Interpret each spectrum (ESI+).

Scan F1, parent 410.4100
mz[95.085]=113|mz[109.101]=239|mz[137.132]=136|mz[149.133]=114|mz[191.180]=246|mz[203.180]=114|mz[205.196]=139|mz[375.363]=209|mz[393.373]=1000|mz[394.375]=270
Candidate ion formulas, none certain: C25H52N3O+ (score 0.24, explains 89%). Low-mass fragments fit 149.133 C11H17+. Retention 923 s.

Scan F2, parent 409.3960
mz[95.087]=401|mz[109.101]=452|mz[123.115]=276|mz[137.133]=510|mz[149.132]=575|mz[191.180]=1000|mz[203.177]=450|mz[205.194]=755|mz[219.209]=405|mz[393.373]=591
Low-mass fragments fit 137.133 C10H17+, 95.087 C7H11+. Retention 926 s.

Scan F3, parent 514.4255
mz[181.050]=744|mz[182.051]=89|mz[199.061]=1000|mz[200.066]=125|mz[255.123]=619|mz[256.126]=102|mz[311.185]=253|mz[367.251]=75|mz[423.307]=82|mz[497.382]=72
Best ion formula, uncertain: C33H56NO3+. This ion alone may not settle the call. Much of the strong signal is not assigned to this ion. Retention 933 s.

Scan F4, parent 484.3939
mz[137.132]=69 C10H17+|mz[163.149]=49 C12H19+|mz[191.181]=129|mz[205.194]=90 C15H25+|mz[207.102]=1000|mz[208.105]=89|mz[247.133]=138|mz[425.380]=85|mz[467.350]=96|mz[468.351]=66
Best ion formula, uncertain: C29H55ClNO2+. A better scan would help confirm this. Retention 957 s.

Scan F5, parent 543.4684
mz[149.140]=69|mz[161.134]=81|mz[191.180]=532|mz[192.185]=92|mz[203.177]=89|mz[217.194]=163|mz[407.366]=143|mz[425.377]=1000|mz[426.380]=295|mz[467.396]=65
Low-mass fragments fit 149.140 C5H17N4O+. Retention 959 s.

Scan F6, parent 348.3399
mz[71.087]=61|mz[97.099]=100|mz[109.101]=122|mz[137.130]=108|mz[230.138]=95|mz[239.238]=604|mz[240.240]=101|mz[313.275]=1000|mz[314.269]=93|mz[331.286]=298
Low-mass fragments fit 97.099 C7H13+, 71.087 C5H11+. Retention 966 s.

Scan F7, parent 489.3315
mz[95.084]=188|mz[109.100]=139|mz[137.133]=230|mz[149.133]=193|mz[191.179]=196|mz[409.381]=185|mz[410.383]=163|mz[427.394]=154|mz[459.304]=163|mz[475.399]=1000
Low-mass fragments fit 149.133 C11H17+, 137.133 C10H17+. Retention 969 s.

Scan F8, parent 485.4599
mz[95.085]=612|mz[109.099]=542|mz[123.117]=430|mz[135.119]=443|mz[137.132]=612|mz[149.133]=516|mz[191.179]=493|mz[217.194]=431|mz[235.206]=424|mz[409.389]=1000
Low-mass fragments fit 149.133 C11H17+. Retention 970 s.

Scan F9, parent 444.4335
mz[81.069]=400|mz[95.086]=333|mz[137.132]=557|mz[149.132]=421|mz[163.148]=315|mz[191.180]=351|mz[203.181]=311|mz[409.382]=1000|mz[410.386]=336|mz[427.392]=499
No annotation. Retention 978 s.

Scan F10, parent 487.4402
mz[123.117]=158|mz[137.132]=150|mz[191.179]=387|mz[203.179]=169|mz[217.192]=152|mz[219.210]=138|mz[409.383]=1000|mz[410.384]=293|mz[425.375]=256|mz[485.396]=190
Unknown. Retention 984 s.

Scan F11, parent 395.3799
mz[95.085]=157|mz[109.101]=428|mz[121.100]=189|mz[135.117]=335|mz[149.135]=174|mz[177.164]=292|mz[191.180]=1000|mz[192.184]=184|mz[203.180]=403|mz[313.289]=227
Low-mass fragments fit 135.117 C10H15+. Retention 986 s.

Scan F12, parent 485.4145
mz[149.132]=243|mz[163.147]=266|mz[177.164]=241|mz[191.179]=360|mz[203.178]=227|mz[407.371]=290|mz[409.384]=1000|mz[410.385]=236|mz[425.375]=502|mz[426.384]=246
Candidate ion formulas, none certain: C31H53N2O2+ (score 0.42, explains 96%). Retention 986 s.

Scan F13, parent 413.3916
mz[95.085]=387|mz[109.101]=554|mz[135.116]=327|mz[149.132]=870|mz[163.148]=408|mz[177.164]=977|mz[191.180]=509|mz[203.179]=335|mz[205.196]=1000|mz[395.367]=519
Candidate ion formulas, none certain: C28H49N2+ (score 0.11, explains 90%). Retention 990 s.

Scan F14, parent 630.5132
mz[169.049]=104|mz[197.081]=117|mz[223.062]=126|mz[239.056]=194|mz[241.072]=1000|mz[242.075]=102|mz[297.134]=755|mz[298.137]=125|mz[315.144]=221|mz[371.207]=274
Best ion formula, uncertain: C39H68NO5+. A better scan would help confirm this. Retention 996 s.

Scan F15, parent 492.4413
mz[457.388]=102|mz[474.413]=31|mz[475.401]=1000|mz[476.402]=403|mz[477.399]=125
Best ion formula, uncertain: C31H58NO3+. This ion alone may not settle the call. Retention 999 s.

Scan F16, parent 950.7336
mz[280.264]=57 C18H34NO+|mz[770.644]=119 C52H84NO3+|mz[771.644]=74|mz[772.640]=52|mz[788.653]=1000 C52H86NO4+|mz[789.656]=461|mz[790.653]=342 C55H84NO2+|mz[791.654]=76
Best ion formula, uncertain: C62H96NO6+. This ion alone may not settle the call. Retention 1002 s.

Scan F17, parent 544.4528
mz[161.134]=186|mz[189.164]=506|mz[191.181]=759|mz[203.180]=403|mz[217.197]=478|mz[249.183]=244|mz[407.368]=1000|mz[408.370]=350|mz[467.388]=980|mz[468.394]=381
Unassigned. Retention 1002 s.

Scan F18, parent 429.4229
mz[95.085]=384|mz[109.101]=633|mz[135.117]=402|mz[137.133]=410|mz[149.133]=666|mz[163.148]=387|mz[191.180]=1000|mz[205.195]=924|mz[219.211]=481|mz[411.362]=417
Candidate ion formulas, none certain: C29H53N2+ (score 0.14, explains 80%). Low-mass fragments fit 149.133 C11H17+, 137.133 C10H17+. Retention 1006 s.

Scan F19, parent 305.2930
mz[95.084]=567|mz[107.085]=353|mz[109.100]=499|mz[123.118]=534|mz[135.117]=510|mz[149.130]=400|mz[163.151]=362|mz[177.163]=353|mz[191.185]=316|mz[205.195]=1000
Candidate ion formulas, none certain: C20H37N2+ (score 0.22, explains 57%). Low-mass fragments fit 135.117 C10H15+, 123.118 C9H15+. Retention 1008 s.

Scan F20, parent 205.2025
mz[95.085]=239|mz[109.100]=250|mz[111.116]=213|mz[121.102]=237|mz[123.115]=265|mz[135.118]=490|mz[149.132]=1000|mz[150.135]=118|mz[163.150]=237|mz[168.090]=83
No annotation. Retention 1009 s.

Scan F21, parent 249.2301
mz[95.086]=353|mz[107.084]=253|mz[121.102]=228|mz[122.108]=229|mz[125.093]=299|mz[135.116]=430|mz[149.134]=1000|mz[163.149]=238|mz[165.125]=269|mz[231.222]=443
Low-mass fragments fit 163.149 C12H19+. Retention 1011 s.

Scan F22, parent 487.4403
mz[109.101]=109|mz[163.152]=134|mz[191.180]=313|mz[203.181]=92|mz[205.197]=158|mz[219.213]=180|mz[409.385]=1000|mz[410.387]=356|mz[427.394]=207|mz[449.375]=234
Unassigned. Retention 1014 s.

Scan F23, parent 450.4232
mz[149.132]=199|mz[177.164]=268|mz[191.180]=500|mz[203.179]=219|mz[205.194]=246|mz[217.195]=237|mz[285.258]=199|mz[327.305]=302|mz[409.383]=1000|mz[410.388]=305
Not annotated. Retention 1022 s.

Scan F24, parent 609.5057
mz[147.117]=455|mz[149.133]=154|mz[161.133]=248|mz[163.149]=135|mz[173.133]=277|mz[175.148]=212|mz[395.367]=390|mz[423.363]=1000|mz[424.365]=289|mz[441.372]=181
Best ion formula, uncertain: C37H69O6+. This ion alone may not settle the call. Much of the strong signal is not assigned to this ion. Retention 1029 s.

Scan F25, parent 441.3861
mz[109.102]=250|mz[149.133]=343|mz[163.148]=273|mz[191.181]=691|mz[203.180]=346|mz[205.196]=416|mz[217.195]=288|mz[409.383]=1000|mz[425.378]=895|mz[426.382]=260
Low-mass fragments fit 109.102 C8H13+. Retention 1033 s.

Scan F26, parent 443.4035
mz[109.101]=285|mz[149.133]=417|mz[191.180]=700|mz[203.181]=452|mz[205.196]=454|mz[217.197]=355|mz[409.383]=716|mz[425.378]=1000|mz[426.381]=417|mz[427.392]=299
Low-mass fragments fit 149.133 C11H17+. Retention 1035 s.

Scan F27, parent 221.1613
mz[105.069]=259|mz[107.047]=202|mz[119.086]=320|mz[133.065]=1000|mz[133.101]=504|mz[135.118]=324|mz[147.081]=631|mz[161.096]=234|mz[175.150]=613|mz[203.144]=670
No annotation. Retention 1035 s.

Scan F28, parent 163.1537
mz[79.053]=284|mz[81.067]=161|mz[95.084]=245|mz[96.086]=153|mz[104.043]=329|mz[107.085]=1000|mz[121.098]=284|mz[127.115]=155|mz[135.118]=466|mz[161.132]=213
No confident match or formula. Retention 1045 s.

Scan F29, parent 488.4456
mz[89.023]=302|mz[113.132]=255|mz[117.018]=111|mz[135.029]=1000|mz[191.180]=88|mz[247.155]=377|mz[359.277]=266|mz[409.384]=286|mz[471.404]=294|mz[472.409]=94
Low-mass fragments fit 113.132 C8H17+, 89.023 C3H5O3+. Retention 1046 s.

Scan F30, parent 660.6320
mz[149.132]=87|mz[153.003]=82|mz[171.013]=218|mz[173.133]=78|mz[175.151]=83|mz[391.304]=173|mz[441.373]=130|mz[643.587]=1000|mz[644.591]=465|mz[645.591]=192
Candidate ion formulas, none certain: C43H82NO3+ (score 0.42, explains 56%). Retention 1046 s.

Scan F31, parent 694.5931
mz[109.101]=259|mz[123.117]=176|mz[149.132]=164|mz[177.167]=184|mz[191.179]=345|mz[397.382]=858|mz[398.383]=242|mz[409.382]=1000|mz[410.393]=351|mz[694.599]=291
Unassigned. Retention 1053 s.

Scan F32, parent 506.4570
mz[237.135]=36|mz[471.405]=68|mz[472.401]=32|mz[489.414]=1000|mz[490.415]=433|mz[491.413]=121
Best ion formula, uncertain: C32H60NO3+. This ion alone may not settle the call. Retention 1067 s.

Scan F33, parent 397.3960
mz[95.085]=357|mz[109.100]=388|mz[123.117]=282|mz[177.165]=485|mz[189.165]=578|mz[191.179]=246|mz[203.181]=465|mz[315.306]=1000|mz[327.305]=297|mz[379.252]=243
Low-mass fragments fit 123.117 C9H15+. Retention 1071 s.

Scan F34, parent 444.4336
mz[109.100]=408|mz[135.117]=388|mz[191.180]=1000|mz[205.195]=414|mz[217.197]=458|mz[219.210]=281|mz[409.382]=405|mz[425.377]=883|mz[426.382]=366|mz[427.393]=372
Low-mass fragments fit 135.117 C10H15+. Retention 1072 s.

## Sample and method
Source given for the study: eudicotyledons
Acquired on: Maxis II q-TOF
Preparation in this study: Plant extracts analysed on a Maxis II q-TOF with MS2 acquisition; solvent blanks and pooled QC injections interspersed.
Data set: Various plant parts
